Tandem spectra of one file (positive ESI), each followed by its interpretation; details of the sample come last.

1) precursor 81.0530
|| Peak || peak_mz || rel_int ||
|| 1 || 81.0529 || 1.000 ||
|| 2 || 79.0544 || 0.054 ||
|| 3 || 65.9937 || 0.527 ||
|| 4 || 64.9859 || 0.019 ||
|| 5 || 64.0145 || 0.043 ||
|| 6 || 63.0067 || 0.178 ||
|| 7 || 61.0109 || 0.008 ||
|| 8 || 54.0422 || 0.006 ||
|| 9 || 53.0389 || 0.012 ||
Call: Tentative composition C5H6N+. The selected precursor is its M+1 isotope peak. It comes off at 1140 s.

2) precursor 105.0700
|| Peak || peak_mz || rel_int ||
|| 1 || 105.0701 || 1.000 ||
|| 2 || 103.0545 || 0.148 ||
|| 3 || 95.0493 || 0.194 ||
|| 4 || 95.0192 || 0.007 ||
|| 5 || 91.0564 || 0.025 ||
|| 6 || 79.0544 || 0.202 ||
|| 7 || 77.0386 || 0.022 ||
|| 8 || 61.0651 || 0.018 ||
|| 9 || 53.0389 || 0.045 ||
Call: Composition C8H9+; not identified further. It comes off at 1140 s.

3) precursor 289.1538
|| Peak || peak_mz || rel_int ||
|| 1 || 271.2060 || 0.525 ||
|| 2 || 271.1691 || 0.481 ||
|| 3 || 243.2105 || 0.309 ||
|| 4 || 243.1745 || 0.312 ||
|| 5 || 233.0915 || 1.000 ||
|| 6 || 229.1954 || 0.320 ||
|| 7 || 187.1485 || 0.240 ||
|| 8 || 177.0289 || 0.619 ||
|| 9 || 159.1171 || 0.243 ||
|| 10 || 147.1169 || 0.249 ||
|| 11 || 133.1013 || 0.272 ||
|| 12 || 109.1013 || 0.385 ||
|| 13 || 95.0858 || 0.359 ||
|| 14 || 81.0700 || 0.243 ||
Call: Losses from the precursor: C4H8 to 233.0915. Low-mass fragments fit 159.1171 C12H15+, 147.1169 C11H15+, 133.1013 C10H13+, 109.1013 C8H13+, 95.0858 C7H11+, 81.0700 C6H9+. It comes off at 1142 s.

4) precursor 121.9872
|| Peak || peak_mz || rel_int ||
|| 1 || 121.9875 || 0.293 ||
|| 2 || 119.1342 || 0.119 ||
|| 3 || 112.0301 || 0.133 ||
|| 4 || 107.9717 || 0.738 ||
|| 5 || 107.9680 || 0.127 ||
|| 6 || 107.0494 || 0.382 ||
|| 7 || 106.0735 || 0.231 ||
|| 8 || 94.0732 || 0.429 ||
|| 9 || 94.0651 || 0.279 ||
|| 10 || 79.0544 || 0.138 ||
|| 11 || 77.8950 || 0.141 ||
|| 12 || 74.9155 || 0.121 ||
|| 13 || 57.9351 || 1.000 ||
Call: Reads as inorganic or metal-containing ion. (p = 0.80). It comes off at 1123 s.

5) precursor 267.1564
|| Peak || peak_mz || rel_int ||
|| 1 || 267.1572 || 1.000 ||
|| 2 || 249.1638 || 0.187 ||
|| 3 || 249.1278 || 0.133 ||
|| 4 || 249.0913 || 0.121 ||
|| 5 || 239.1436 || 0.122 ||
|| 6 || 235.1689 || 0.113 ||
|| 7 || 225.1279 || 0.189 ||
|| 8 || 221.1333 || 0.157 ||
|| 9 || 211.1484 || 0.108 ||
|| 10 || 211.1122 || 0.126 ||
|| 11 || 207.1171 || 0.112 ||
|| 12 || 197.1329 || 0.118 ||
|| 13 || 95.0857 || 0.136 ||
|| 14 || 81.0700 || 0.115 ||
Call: Tentative composition C13H24NaO4+. This ion alone may not settle the call. It comes off at 1134 s.

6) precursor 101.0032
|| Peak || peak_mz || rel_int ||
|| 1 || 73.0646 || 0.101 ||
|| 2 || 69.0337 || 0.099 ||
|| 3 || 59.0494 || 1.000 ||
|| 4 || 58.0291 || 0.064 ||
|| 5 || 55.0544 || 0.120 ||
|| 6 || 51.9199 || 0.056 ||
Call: Composition C2H6NaOS+; not identified further. This ion alone may not settle the call. It comes off at 1131 s.

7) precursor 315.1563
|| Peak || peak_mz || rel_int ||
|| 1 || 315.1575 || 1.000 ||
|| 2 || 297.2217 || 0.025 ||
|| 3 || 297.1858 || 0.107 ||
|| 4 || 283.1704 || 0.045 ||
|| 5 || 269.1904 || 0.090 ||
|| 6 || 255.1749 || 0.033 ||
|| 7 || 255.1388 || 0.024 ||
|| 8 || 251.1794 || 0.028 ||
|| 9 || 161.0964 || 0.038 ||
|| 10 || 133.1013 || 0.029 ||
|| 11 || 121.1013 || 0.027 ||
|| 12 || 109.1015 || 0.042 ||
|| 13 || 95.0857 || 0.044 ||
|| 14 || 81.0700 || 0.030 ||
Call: Tentative composition C17H24NaO4+. This scan alone may not settle the call. (p = 0.77). It comes off at 1130 s.
Peak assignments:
- 81.0700 C6H9+
- 95.0857 C7H11+
- 109.1015 C8H13+
- 121.1013 C9H13+
- 133.1013 C10H13+
- 161.0964 C11H13O+
- 255.1388 C17H19O2+ loss of H5NaO2
- 315.1575 precursor

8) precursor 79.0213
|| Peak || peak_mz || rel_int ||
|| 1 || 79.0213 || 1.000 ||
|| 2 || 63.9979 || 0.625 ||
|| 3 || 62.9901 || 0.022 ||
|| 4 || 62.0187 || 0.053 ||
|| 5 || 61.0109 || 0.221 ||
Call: [M+H]+ of C2H6OS: Dimethyl sulfoxide, C[S+](C)[O-]. (p = 0.90). It comes off at 1132 s.
Structure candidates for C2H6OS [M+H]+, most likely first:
- Dimethyl sulfoxide, C[S+](C)[O-] (90%)
- not listed (10%)
Peak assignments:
- 61.0109 C2H5S+ loss of H2O
- 79.0213 precursor

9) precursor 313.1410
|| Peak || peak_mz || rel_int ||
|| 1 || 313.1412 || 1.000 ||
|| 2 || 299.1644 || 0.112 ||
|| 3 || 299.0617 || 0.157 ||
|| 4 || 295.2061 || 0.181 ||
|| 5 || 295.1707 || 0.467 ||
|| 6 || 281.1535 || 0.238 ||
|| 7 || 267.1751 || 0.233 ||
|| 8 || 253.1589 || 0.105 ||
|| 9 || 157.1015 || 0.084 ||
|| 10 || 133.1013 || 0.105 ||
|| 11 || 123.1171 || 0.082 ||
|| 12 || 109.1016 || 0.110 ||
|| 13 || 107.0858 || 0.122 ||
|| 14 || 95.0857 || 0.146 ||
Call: Low-mass fragments fit 157.1015 C12H13+, 133.1013 C10H13+, 123.1171 C9H15+, 109.1016 C8H13+, 107.0858 C8H11+, 95.0857 C7H11+. It comes off at 1127 s.

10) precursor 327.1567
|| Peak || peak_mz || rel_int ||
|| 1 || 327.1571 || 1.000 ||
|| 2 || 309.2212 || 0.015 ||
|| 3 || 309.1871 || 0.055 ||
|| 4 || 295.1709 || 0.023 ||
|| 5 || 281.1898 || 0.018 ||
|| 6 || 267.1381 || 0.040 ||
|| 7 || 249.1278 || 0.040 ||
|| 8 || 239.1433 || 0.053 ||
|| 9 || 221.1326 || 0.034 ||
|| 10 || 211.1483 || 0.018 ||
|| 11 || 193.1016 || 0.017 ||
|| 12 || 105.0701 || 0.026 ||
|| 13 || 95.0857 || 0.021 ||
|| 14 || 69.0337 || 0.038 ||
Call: C18H24NaO4+; most likely C18H24O4 as [M+Na]+. No structure assigned. (p = 0.91). It comes off at 1141 s.
Structure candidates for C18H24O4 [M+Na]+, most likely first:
- Estetrol, CC12CCC3c4ccc(O)cc4CCC3C1C(O)C(O)C2O (15%)
- CC12CCC3c4ccc(O)cc4CC(O)C3C1CC(O)C2O (5%)
- CC(C)C12OC1C=C1C3(C)CCC(O)CC3CC3OC13C2=O (3%)
- not listed (77%)
Peak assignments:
- 69.0337 C4H5O+
- 95.0857 C7H11+
- 105.0701 C8H9+
- 193.1016 C15H13+
- 211.1483 C16H19+
- 221.1326 C17H17+
- 239.1433 C17H19O+ loss of CH5NaO3
- 249.1278 C18H17O+ loss of H7NaO3
- 267.1381 C18H19O2+ loss of H5NaO2
- 327.1571 precursor

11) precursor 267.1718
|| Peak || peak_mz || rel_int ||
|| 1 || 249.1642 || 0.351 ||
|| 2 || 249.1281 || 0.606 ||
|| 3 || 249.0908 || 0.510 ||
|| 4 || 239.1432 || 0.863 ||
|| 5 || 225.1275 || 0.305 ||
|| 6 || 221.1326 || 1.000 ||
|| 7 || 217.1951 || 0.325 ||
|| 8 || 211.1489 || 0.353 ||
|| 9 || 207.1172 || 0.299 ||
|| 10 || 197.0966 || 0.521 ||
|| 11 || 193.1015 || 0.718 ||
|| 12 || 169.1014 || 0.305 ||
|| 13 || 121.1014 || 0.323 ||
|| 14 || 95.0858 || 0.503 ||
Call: Low-mass fragments fit 121.1014 C9H13+, 95.0858 C7H11+. It comes off at 1142 s.

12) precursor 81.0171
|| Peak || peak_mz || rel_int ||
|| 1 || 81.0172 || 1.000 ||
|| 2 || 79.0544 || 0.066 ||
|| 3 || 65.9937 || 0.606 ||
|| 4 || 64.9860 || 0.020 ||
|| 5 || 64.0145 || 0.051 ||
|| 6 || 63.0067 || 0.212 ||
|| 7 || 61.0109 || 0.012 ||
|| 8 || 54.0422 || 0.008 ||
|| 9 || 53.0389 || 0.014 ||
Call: Losses from the precursor: H2O to 63.0067. It comes off at 1137 s.

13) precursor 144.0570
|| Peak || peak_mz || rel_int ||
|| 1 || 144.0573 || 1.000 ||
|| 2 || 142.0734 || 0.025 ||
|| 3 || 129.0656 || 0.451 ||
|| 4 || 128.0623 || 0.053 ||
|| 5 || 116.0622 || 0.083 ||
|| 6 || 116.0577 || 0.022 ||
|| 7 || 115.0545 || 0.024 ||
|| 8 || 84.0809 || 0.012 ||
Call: Losses from the precursor: CO to 116.0622. Low-mass fragments fit 115.0545 C9H7+. It comes off at 1129 s.

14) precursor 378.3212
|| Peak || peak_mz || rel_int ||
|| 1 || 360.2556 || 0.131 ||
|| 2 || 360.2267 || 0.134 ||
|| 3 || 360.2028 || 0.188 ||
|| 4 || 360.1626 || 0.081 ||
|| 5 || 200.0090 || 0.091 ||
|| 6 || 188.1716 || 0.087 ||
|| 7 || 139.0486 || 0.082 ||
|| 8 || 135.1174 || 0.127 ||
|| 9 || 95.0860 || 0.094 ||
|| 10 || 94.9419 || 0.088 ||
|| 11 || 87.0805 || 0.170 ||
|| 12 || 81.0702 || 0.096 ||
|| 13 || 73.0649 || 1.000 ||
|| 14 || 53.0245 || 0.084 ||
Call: Composition C20H44NO5+; not identified further. This scan alone may not settle the call. (p = 0.96). It comes off at 1138 s.
Structure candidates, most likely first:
- 1,6,11,16,21-pentaoxacyclopentacosane, C1CCOCCCCOCCCCOCCCCOCCCCOC1 as [M+NH4]+ (44%)
- 4-[4-[4-[4-(4-aminobutoxy)butoxy]butoxy]butoxy]butan-1-ol, NCCCCOCCCCOCCCCOCCCCOCCCCO as [M+H]+ (5%)
- not listed (51%)
Peak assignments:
- 73.0649 C4H9O+
- 81.0702 C6H9+
- 87.0805 C5H11O+
- 95.0860 C7H11+
- 135.1174 C10H15+

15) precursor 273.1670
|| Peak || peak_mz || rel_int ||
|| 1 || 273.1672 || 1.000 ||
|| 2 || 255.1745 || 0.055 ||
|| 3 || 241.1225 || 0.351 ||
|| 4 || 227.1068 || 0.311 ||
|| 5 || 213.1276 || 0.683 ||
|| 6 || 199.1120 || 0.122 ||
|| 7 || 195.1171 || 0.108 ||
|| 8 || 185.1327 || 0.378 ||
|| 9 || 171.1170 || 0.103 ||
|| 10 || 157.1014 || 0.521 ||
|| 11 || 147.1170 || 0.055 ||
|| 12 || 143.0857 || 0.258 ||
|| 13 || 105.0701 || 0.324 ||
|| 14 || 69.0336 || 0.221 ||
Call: Low-mass fragments fit 171.1170 C13H15+, 157.1014 C12H13+, 147.1170 C11H15+, 143.0857 C11H11+, 105.0701 C8H9+, 69.0336 C4H5O+. It comes off at 1135 s.

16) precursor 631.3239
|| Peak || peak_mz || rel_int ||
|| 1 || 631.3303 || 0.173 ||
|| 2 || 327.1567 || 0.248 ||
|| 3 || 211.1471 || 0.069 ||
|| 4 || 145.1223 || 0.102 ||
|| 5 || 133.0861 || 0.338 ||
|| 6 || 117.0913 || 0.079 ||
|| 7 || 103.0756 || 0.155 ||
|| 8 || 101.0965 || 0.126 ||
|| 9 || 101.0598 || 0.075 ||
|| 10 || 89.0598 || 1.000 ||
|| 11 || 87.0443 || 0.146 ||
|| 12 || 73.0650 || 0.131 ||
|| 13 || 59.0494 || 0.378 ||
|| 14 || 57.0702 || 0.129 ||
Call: Formula candidates: C31H52O11P+ (score 0.25, explains 97%); C36H48NaO8+ (score 0.18, explains 93%). Low-mass fragments fit 133.0861 C6H13O3+, 117.0913 C6H13O2+, 103.0756 C5H11O2+, 101.0965 C6H13O+, 101.0598 C5H9O2+, 89.0598 C4H9O2+, 87.0443 C4H7O2+, 73.0650 C4H9O+, 59.0494 C3H7O+, 57.0702 C4H9+. Often a marker: 133.0861 (polyethylene glycol unit), 89.0598 (polyethylene glycol unit); isomers are possible. It comes off at 1122 s.

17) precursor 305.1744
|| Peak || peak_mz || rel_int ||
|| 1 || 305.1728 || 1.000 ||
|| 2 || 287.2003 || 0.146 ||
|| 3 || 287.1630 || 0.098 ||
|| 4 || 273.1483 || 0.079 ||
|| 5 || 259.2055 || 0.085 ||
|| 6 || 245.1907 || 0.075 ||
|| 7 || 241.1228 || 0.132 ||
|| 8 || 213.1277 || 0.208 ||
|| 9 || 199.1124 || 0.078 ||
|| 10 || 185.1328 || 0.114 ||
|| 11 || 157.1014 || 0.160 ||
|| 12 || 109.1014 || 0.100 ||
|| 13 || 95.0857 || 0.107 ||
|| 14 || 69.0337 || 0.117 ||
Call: Losses from the precursor: CH4O to 273.1483. Low-mass fragments fit 157.1014 C12H13+, 109.1014 C8H13+, 95.0857 C7H11+, 69.0337 C4H5O+. It comes off at 1138 s.

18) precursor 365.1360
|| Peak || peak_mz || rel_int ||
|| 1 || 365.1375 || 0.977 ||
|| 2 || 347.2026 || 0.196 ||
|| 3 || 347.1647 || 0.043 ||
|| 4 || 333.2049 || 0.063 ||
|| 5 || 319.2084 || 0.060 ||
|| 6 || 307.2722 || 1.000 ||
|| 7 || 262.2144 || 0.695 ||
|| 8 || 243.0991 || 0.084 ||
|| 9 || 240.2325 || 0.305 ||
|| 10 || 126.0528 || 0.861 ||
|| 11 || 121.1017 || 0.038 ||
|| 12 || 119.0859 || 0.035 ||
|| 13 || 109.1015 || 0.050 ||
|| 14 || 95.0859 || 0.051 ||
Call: Tentative composition C20H22NaO5+. This ion alone may not settle the call. It comes off at 1139 s.

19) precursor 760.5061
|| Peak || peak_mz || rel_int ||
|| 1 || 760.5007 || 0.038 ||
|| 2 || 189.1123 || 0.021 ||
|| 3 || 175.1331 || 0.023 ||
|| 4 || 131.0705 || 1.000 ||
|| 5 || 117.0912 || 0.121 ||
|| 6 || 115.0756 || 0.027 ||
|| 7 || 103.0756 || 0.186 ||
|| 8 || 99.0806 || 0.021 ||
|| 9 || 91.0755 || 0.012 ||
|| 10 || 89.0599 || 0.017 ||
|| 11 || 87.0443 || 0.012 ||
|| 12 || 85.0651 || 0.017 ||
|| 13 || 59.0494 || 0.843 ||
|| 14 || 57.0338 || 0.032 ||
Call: Low-mass fragments fit 131.0705 C6H11O3+, 117.0912 C6H13O2+, 103.0756 C5H11O2+, 59.0494 C3H7O+. It comes off at 1130 s.

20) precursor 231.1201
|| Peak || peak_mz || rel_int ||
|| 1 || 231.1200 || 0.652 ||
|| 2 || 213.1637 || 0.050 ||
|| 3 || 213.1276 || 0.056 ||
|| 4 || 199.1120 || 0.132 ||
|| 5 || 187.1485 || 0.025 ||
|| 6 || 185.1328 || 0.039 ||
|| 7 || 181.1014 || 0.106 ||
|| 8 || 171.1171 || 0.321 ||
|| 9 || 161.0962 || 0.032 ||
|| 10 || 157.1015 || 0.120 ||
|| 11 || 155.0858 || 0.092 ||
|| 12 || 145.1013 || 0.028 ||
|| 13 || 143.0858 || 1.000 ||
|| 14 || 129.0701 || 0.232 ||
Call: Formula candidates: C15H19S+ (score 0.60, explains 74%). Assuming C15H19S+: peaks explained: 181.1014 C14H13+, 171.1171 C13H15+, 157.1015 C12H13+, 155.0858 C12H11+, 143.0858 C11H11+, 129.0701 C10H9+. It comes off at 1124 s.

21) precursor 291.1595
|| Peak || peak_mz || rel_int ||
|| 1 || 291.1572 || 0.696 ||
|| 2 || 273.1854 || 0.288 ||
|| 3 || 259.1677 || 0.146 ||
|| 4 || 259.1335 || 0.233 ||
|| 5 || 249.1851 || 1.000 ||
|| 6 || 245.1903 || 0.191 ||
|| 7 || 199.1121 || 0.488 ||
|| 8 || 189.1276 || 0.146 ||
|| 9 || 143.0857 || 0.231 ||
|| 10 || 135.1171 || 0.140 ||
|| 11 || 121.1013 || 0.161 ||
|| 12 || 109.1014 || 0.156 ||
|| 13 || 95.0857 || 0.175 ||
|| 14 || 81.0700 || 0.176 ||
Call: Losses from the precursor: CH4O to 259.1335. Low-mass fragments fit 143.0857 C11H11+, 135.1171 C10H15+, 121.1013 C9H13+, 109.1014 C8H13+, 95.0857 C7H11+, 81.0700 C6H9+. It comes off at 1124 s.

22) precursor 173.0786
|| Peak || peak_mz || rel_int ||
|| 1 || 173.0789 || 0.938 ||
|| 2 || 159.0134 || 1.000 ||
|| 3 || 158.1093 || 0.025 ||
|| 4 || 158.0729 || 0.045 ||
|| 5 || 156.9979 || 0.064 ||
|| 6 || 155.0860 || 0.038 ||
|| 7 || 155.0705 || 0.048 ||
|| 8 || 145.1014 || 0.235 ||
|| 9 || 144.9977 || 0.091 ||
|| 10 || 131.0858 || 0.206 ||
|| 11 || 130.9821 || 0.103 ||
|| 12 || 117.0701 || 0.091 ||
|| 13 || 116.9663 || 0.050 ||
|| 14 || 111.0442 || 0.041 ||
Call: Tentative composition C6H14NaO4+. This ion alone may not settle the call. It comes off at 1132 s.

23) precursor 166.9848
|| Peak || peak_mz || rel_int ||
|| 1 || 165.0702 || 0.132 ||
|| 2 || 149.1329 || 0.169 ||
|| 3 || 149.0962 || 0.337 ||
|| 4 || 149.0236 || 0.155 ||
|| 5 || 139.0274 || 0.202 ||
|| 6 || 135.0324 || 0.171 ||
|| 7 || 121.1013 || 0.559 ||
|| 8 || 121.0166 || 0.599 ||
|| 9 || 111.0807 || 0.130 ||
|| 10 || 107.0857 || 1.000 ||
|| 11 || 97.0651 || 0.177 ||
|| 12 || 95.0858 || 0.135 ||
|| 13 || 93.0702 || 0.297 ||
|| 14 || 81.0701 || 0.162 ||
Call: Reads as inorganic or metal-containing ion. This scan alone may not settle the call. (p = 0.78). It comes off at 1136 s.

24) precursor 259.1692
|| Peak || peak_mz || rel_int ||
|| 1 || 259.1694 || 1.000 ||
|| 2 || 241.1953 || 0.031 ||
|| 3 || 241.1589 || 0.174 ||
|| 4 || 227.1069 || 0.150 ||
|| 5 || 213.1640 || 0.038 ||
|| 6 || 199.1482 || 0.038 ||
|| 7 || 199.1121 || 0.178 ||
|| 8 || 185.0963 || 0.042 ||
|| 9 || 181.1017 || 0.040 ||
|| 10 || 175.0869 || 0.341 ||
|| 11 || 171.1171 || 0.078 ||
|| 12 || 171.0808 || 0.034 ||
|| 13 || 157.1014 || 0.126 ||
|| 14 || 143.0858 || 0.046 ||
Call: Composition C17H23O2+; not identified further. (p = 0.98). It comes off at 1136 s.
Peak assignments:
- 143.0858 C11H11+
- 157.1014 C12H13+
- 171.0808 C12H11O+ loss of C5H12O
- 171.1171 C13H15+ loss of C4H8O2
- 181.1017 C14H13+ loss of C3H10O2
- 185.0963 C13H13O+ loss of C4H10O
- 199.1121 C14H15O+ loss of C3H8O
- 199.1482 C15H19+ loss of C2H4O2
- 213.1640 C16H21+ loss of CH2O2
- 241.1589 C17H21O+ loss of H2O
- 259.1694 precursor

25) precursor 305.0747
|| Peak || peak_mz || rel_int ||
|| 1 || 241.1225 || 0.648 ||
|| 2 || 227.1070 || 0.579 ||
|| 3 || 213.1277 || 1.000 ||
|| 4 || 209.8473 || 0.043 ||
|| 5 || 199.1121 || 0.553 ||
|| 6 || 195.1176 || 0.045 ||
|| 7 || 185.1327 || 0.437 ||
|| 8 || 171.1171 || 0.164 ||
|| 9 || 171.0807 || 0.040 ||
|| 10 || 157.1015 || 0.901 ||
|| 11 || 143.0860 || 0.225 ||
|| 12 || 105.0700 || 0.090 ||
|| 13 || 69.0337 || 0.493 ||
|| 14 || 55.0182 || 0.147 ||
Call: Formula candidates: C16H18O2PS+ (score 0.15, explains 94%). Low-mass fragments fit 105.0700 C8H9+, 69.0337 C4H5O+, 55.0182 C3H3O+. It comes off at 1128 s.

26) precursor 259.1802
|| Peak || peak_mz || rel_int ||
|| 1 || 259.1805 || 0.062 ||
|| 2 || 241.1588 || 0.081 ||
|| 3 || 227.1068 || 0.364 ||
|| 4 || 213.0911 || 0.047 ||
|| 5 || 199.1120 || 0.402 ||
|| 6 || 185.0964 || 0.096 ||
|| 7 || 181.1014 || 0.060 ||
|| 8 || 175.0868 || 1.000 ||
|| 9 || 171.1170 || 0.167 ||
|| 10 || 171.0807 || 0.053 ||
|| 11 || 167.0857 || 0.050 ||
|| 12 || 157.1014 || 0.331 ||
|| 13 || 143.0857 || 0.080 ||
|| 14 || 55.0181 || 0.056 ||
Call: Tentative composition C16H23N2O+. (p = 0.61). It comes off at 1132 s.
Structure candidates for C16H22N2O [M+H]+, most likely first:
- CCC(C)C(C)Nc1cc(OC)cc2cccnc12 (in silico) (13%)
- not listed (87%)
Peak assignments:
- 55.0181 C3H3O+
- 143.0857 C11H11+
- 157.1014 C12H13+
- 167.0857 C13H11+ loss of C3H12N2O
- 171.0807 C12H11O+ loss of C4H12N2
- 171.1170 C13H15+ loss of C3H8N2O
- 175.0868 C10H11N2O+ loss of C6H12
- 181.1014 C14H13+ loss of C2H10N2O
- 185.0964 C13H13O+ loss of C3H10N2
- 199.1120 C14H15O+ loss of C2H8N2
- 259.1805 precursor

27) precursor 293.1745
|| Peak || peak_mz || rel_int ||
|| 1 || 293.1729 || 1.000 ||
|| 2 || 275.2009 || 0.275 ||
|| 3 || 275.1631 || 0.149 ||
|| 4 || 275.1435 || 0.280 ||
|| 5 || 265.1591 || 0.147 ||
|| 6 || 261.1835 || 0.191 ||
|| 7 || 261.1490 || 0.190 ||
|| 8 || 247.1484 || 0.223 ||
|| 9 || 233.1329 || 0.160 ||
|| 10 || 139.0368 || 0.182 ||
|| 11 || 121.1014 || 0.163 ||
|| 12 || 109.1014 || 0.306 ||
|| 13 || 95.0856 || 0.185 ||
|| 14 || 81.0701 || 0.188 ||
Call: Losses from the precursor: H2O to 275.1631, CH4O to 261.1490. Low-mass fragments fit 121.1014 C9H13+, 109.1014 C8H13+, 95.0856 C7H11+, 81.0701 C6H9+. It comes off at 1134 s.

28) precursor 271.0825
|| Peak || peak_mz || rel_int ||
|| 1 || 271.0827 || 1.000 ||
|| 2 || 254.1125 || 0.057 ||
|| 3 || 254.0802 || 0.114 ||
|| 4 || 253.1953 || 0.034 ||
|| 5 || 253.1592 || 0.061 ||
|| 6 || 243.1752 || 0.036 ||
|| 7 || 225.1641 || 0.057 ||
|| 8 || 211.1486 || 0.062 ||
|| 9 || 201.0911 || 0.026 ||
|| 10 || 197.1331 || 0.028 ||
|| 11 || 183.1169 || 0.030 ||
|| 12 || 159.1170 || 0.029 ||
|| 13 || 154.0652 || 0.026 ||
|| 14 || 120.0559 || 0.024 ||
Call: Low-mass fragments fit 120.0559 C6H6N3+. It comes off at 1128 s.

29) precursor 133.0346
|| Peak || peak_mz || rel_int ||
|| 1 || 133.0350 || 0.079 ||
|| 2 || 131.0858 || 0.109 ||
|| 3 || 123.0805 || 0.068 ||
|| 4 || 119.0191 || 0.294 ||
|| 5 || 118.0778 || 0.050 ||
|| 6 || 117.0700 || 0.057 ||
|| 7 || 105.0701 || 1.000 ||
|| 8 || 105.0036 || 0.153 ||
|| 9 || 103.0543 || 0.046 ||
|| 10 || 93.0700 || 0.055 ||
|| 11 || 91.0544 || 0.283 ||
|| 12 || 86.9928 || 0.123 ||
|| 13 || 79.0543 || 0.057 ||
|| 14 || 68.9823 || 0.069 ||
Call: Likely magnesium adduct ion: MgC3H9O4+. This scan alone may not settle the call. (p = 0.81). It comes off at 1140 s.

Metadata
MS platform: Q Exactive HF
Method: LC-HRMS Q Exactive HF, positive mode
Extract: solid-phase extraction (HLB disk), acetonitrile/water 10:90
Material: river surface water
Setting: river, Luxembourg monitoring
Data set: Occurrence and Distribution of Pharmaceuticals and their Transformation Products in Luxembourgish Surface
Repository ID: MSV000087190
